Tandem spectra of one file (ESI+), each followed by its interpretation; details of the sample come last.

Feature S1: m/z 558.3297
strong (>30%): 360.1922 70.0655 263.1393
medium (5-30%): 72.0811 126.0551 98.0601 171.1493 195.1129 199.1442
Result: Likely CC(C)C(N)C(=O)NC(C(=O)N1CCCC1C(=O)N1CCCC1C(=O)NC(Cc1ccccc1)C(=O)O)C(C)C or a close isomer (C29H43N5O6, [M+H]+). Likely class: Polypeptides. Estimated probability 0.78. tR 299 s.
Peak formulas, by exact mass: m/z 70.0655 C4H8N+; m/z 72.0811 C4H10N+; m/z 98.0601 C5H8NO+; m/z 126.0551 C6H8NO2+; m/z 171.1493 C9H19N2O+; m/z 195.1129 C10H15N2O2+; m/z 199.1442 C10H19N2O2+; m/z 263.1393 C14H19N2O3+; m/z 360.1922 C19H26N3O4+ (C10H18N2O2 lost)
Ranked candidates for C29H43N5O6 [M+H]+: 78% CC(C)C(N)C(=O)NC(C(=O)N1CCCC1C(=O)N1CCCC1C(=O)NC(Cc1ccccc1)C(=O)O)C(C)C; 22% something else

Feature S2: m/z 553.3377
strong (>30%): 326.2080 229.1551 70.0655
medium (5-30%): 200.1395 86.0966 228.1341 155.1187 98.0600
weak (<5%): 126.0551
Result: [M+H]+ of C26H44N6O7; a weak lead is CCC(C)C(NC(=O)C(N)CC(N)=O)C(=O)N1CCCC1C(=O)N1CCCC1C(=O)NC(CC(C)C)C(=O)O or something close to it. Likely class: Polypeptides. A better scan would help confirm this. Estimated probability 0.52. tR 300 s.
Peak formulas, by exact mass: m/z 70.0655 C4H8N+; m/z 86.0966 C5H12N+; m/z 98.0600 C5H8NO+; m/z 126.0551 C6H8NO2+; m/z 155.1187 C8H15N2O+; m/z 200.1395 C9H18N3O2+; m/z 228.1341 C10H18N3O3+; m/z 229.1551 C11H21N2O3+; m/z 326.2080 C16H28N3O4+
Ranked candidates for C26H44N6O7 [M+H]+: 28% CCC(C)C(NC(=O)C(N)CC(N)=O)C(=O)N1CCCC1C(=O)N1CCCC1C(=O)NC(CC(C)C)C(=O)O; 8% CCC(C)C(NC(=O)C1CCCN1C(=O)C1CCCN1C(=O)C(NC(=O)C(N)CC(N)=O)C(C)CC)C(=O)O (in silico); 64% something else

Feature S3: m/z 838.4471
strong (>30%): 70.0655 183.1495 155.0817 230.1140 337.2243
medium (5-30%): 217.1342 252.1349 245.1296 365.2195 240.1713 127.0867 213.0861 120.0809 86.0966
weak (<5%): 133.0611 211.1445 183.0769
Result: [M+H]+ of C41H59N9O10; a weak lead is CCC(C)C(NC(=O)C1CCCN1C(=O)CNC(=O)C1CCCN1C(=O)C(Cc1ccccc1)NC(=O)C1CCCN1)C(=O)N1CCCC1C(=O)NC(CC(N)=O)C(=O)O or something close to it. Likely class: Peptidomimetics. Estimated probability 0.51. tR 303 s.
Peak formulas, by exact mass: m/z 70.0655 C4H8N+; m/z 86.0966 C5H12N+; m/z 120.0809 C8H10N+; m/z 127.0867 C6H11N2O+; m/z 133.0611 C4H9N2O3+; m/z 155.0817 C7H11N2O2+; m/z 183.0769 C8H11N2O3+; m/z 183.1495 C10H19N2O+; m/z 211.1445 C11H19N2O2+; m/z 217.1342 C13H17N2O+; m/z 230.1140 C9H16N3O4+; m/z 240.1713 C12H22N3O2+; m/z 245.1296 C14H17N2O2+; m/z 252.1349 C12H18N3O3+; m/z 337.2243 C17H29N4O3+
Ranked candidates for C41H59N9O10 [M+H]+: 42% CCC(C)C(NC(=O)C1CCCN1C(=O)CNC(=O)C1CCCN1C(=O)C(Cc1ccccc1)NC(=O)C1CCCN1)C(=O)N1CCCC1C(=O)NC(CC(N)=O)C(=O)O; 3% CC(C)CC(NC(=O)C1CCCN1C(=O)CNC(=O)C1CCCN1C(=O)C(Cc1ccccc1)NC(=O)C1CCCN1)C(=O)N1CCCC1C(=O)NC(CC(N)=O)C(=O)O (in silico); 55% something else

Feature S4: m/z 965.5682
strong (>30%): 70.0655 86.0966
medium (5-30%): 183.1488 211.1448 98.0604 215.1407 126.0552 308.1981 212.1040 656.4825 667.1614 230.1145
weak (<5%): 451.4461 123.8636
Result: Tentative composition C45H77N10O13+. Estimated probability 0.61. tR 305 s.
Peak formulas, by exact mass: m/z 70.0655 C4H8N+; m/z 86.0966 C5H12N+; m/z 98.0604 C5H8NO+; m/z 126.0552 C6H8NO2+; m/z 183.1488 C10H19N2O+; m/z 211.1448 C11H19N2O2+; m/z 212.1040 C9H14N3O3+; m/z 308.1981 C16H26N3O3+
Ranked candidates for C45H76N10O13 [M+H]+: 12% CCC(C)C(N)C(=O)N1CCCC1C(=O)N1CCCC1C(=O)NC(CC(C)C)C(=O)NC(C(=O)NC(CCC(N)=O)C(=O)NC(C(=O)N1CCCC1C(=O)NC(C(=O)O)C(C)C)C(C)O)C(C)O; 88% something else

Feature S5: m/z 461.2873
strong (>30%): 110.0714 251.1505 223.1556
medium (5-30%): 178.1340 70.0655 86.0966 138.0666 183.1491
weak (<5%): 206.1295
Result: By mass alone: 138.0666 C6H8N3O+, 110.0714 C5H8N3+, 86.0966 C5H12N+, 70.0655 C4H8N+. Formula candidates: C23H37N6O4+ (score 0.14, explains 98%). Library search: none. tR 305 s.

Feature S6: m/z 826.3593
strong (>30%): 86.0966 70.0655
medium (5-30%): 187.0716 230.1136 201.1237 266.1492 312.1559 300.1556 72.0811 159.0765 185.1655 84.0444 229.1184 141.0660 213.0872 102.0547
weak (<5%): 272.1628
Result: By mass alone: 159.0765 C6H11N2O3+, 141.0660 C6H9N2O2+, 102.0547 C4H8NO2+, 86.0966 C5H12N+, 84.0444 C4H6NO+, 72.0811 C4H10N+, 70.0655 C4H8N+. Formula: undetermined. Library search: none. tR 305 s.

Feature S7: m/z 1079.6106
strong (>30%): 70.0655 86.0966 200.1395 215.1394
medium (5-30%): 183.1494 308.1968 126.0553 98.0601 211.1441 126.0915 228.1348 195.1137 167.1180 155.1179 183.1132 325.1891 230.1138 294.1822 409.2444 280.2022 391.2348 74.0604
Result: [M+H]+ of C49H82N12O15; a weak lead is CCC(C)C(NC(=O)C(N)CC(N)=O)C(=O)N1CCCC1C(=O)N1CCCC1C(=O)NC(CC(C)C)C(=O)NC(C(=O)NC(CCC(N)=O)C(=O)NC(C(=O)N1CCCC1C(=O)NC(C(=O)O)C(C)C)C(C)O)C(C)O or something close to it. Estimated probability 0.52. tR 306 s.
Peak formulas, by exact mass: m/z 70.0655 C4H8N+; m/z 74.0604 C3H8NO+; m/z 86.0966 C5H12N+; m/z 98.0601 C5H8NO+; m/z 126.0553 C6H8NO2+; m/z 126.0915 C7H12NO+; m/z 155.1179 C8H15N2O+; m/z 167.1180 C9H15N2O+; m/z 183.1132 C9H15N2O2+; m/z 183.1494 C10H19N2O+; m/z 195.1137 C10H15N2O2+; m/z 200.1395 C9H18N3O2+; m/z 211.1441 C11H19N2O2+; m/z 215.1394 C10H19N2O3+; m/z 228.1348 C10H18N3O3+; m/z 230.1138 C9H16N3O4+; m/z 280.2022 C15H26N3O2+; m/z 294.1822 C15H24N3O3+; m/z 308.1968 C16H26N3O3+; m/z 325.1891 C16H21N8+
Ranked candidates for C49H82N12O15 [M+H]+: 25% CCC(C)C(NC(=O)C(N)CC(N)=O)C(=O)N1CCCC1C(=O)N1CCCC1C(=O)NC(CC(C)C)C(=O)NC(C(=O)NC(CCC(N)=O)C(=O)NC(C(=O)N1CCCC1C(=O)NC(C(=O)O)C(C)C)C(C)O)C(C)O; 75% something else

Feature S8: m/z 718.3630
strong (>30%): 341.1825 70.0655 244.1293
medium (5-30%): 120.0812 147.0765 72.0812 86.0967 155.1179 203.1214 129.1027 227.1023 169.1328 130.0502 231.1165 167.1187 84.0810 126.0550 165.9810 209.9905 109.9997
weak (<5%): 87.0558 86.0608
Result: Tentative composition C34H52N7O8S+. A better scan would help confirm this. Estimated probability 0.69. tR 308 s.
Peak formulas, by exact mass: m/z 70.0655 C4H8N+; m/z 72.0812 C4H10N+; m/z 84.0810 C5H10N+; m/z 86.0608 C4H8NO+; m/z 86.0967 C5H12N+; m/z 87.0558 C3H7N2O+; m/z 120.0812 C8H10N+; m/z 126.0550 C6H8NO2+; m/z 129.1027 C6H13N2O+; m/z 130.0502 C5H8NO3+; m/z 147.0765 C5H11N2O3+; m/z 155.1179 C8H15N2O+; m/z 165.9810 C3H4NO5S+; m/z 167.1187 C9H15N2O+; m/z 169.1328 C9H17N2O+; m/z 203.1214 C9H19N2OS+; m/z 227.1023 C10H15N2O4+; m/z 244.1293 C10H18N3O4+; m/z 341.1825 C15H25N4O5+
Ranked candidates for C34H51N7O8S [M+H]+: 36% CSCCC(NC(=O)C(N)C(C)C)C(=O)NC(Cc1ccccc1)C(=O)N1CCCC1C(=O)N1CCCC1C(=O)NC(CCC(N)=O)C(=O)O; 64% something else

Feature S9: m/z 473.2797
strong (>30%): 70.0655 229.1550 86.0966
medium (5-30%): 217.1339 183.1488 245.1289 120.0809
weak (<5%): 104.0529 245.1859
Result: By mass alone: 120.0809 C8H10N+, 86.0966 C5H12N+, 70.0655 C4H8N+. Formula candidates: C22H41N4O5S+ (score 0.21, explains 97%). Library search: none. tR 311 s.

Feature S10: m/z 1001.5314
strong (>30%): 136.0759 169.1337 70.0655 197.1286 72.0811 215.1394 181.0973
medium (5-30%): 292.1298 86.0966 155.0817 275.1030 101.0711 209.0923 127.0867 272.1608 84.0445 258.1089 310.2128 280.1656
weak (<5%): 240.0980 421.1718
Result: Likely CC(C)CC(NC(=O)C(NC(=O)C1CCCN1C(=O)C(CCC(=O)O)NC(=O)C(CCC(N)=O)NC(=O)C(N)Cc1ccc(O)cc1)C(C)C)C(=O)NCC(=O)N1CCCC1C(=O)NC(C(=O)O)C(C)C or a close isomer (C47H72N10O14, [M+H]+). Likely class: Carboxylic acids and derivatives. Estimated probability 0.74. tR 313 s.
Peak formulas, by exact mass: m/z 70.0655 C4H8N+; m/z 72.0811 C4H10N+; m/z 84.0445 C4H6NO+; m/z 86.0966 C5H12N+; m/z 101.0711 C4H9N2O+; m/z 127.0867 C6H11N2O+; m/z 136.0759 C8H10NO+; m/z 155.0817 C7H11N2O2+; m/z 169.1337 C9H17N2O+; m/z 181.0973 C9H13N2O2+; m/z 197.1286 C10H17N2O2+; m/z 209.0923 C10H13N2O3+; m/z 215.1394 C10H19N2O3+; m/z 240.0980 C10H14N3O4+; m/z 258.1089 C10H16N3O5+; m/z 272.1608 C12H22N3O4+; m/z 275.1030 C14H15N2O4+; m/z 280.1656 C14H22N3O3+; m/z 310.2128 C16H28N3O3+
Ranked candidates for C47H72N10O14 [M+H]+: 74% CC(C)CC(NC(=O)C(NC(=O)C1CCCN1C(=O)C(CCC(=O)O)NC(=O)C(CCC(N)=O)NC(=O)C(N)Cc1ccc(O)cc1)C(C)C)C(=O)NCC(=O)N1CCCC1C(=O)NC(C(=O)O)C(C)C; 26% something else

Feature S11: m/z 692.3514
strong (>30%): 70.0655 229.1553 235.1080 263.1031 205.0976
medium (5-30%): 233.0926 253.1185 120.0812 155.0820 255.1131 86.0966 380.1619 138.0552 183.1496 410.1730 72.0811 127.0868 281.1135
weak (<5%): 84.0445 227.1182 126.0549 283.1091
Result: C33H50N5O11+; most likely C33H49N5O11 as [M+H]+. No structure assigned. A better scan would help confirm this. Estimated probability 0.72. tR 315 s.
Peak formulas, by exact mass: m/z 70.0655 C4H8N+; m/z 72.0811 C4H10N+; m/z 84.0445 C4H6NO+; m/z 86.0966 C5H12N+; m/z 120.0812 C8H10N+; m/z 126.0549 C6H8NO2+; m/z 127.0868 C6H11N2O+; m/z 138.0552 C7H8NO2+; m/z 155.0820 C7H11N2O2+; m/z 183.1496 C10H19N2O+; m/z 205.0976 C11H13N2O2+; m/z 227.1182 C14H15N2O+; m/z 229.1553 C11H21N2O3+; m/z 233.0926 C12H13N2O3+; m/z 235.1080 C12H15N2O3+; m/z 253.1185 C12H17N2O4+; m/z 255.1131 C15H15N2O2+; m/z 263.1031 C13H15N2O4+; m/z 281.1135 C13H17N2O5+

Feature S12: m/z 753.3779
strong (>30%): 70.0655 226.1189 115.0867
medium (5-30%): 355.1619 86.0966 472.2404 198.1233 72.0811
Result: C33H53N8O12+; most likely C33H52N8O12 as [M+H]+. No structure assigned. Likely class: Polypeptides. Estimated probability 0.78. tR 315 s.
Peak formulas, by exact mass: m/z 70.0655 C4H8N+; m/z 72.0811 C4H10N+; m/z 86.0966 C5H12N+; m/z 115.0867 C5H11N2O+; m/z 198.1233 C9H16N3O2+; m/z 226.1189 C10H16N3O3+
Ranked candidates for C33H52N8O12 [M+H]+: 6% CC(C)CC(NC(=O)CNC(=O)C1CCC(=O)N1)C(=O)N1CCCC1C(=O)NC(CCC(N)=O)C(=O)NC(CCC(=O)O)C(=O)NC(C(=O)O)C(C)C (in silico); 4% CCC(C)C(NC(=O)CNC(=O)C1CCC(=O)N1)C(=O)N1CCCC1C(=O)NC(CCC(N)=O)C(=O)NC(CCC(=O)O)C(=O)NC(C(=O)O)C(C)C (in silico); 90% something else

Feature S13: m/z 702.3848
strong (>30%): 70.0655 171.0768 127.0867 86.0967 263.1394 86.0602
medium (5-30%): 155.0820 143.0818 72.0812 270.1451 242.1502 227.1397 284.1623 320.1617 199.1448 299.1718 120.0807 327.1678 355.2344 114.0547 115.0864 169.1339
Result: Tentative composition C34H52N7O9+. Estimated probability 0.76. tR 316 s.
Peak formulas, by exact mass: m/z 70.0655 C4H8N+; m/z 72.0812 C4H10N+; m/z 86.0602 C4H8NO+; m/z 86.0967 C5H12N+; m/z 114.0547 C5H8NO2+; m/z 115.0864 C5H11N2O+; m/z 120.0807 C8H10N+; m/z 127.0867 C6H11N2O+; m/z 143.0818 C6H11N2O2+; m/z 155.0820 C7H11N2O2+; m/z 169.1339 C9H17N2O+; m/z 171.0768 C7H11N2O3+; m/z 199.1448 C10H19N2O2+; m/z 227.1397 C11H19N2O3+; m/z 242.1502 C11H20N3O3+; m/z 263.1394 C14H19N2O3+; m/z 270.1451 C12H20N3O4+; m/z 284.1623 C14H18N7+; m/z 299.1718 C13H23N4O4+; m/z 355.2344 C17H31N4O4+

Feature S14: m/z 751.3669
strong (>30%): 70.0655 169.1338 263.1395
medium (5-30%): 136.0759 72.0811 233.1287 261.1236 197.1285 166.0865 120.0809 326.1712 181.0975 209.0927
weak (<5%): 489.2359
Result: [M+H]+ of C38H50N6O10; a weak lead is CC(C)C(NC(=O)C1CCCN1C(=O)C(N)Cc1ccc(O)cc1)C(=O)NC(CCC(=O)O)C(=O)N1CCCC1C(=O)NC(Cc1ccccc1)C(=O)O or something close to it. Likely class: Carboxylic acids and derivatives. Estimated probability 0.63. tR 317 s.
Peak formulas, by exact mass: m/z 70.0655 C4H8N+; m/z 72.0811 C4H10N+; m/z 120.0809 C8H10N+; m/z 136.0759 C8H10NO+; m/z 166.0865 C9H12NO2+; m/z 169.1338 C9H17N2O+; m/z 181.0975 C9H13N2O2+; m/z 197.1285 C10H17N2O2+; m/z 209.0927 C10H13N2O3+; m/z 233.1287 C13H17N2O2+; m/z 261.1236 C14H17N2O3+; m/z 263.1395 C14H19N2O3+; m/z 326.1712 C15H24N3O5+; m/z 489.2359 C24H33N4O7+
Ranked candidates for C38H50N6O10 [M+H]+: 63% CC(C)C(NC(=O)C1CCCN1C(=O)C(N)Cc1ccc(O)cc1)C(=O)NC(CCC(=O)O)C(=O)N1CCCC1C(=O)NC(Cc1ccccc1)C(=O)O; 37% something else

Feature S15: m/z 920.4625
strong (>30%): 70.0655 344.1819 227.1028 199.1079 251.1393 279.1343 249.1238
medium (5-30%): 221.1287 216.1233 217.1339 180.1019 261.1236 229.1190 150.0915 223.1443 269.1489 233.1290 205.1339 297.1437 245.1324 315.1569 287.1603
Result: By mass alone: 150.0915 C9H12NO+, 70.0655 C4H8N+. Formula: undetermined. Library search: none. tR 317 s.

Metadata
Organism: Bacteroides thetaiotaomicron
Instrument: Q Exactive
Preparation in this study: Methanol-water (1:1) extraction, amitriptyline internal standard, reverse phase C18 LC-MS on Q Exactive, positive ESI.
Sample metadata: medium: diluted BHI; method: C18 reverse phase, positive ESI, Q Exactive; strain: VPI-5482; extract: methanol-water (1:1); time: 6 h; setting: anaerobic; treatment: IQ; dose: 20 uL; material: culture supernatant
Dataset: Bacteroides thetaiotaomicron
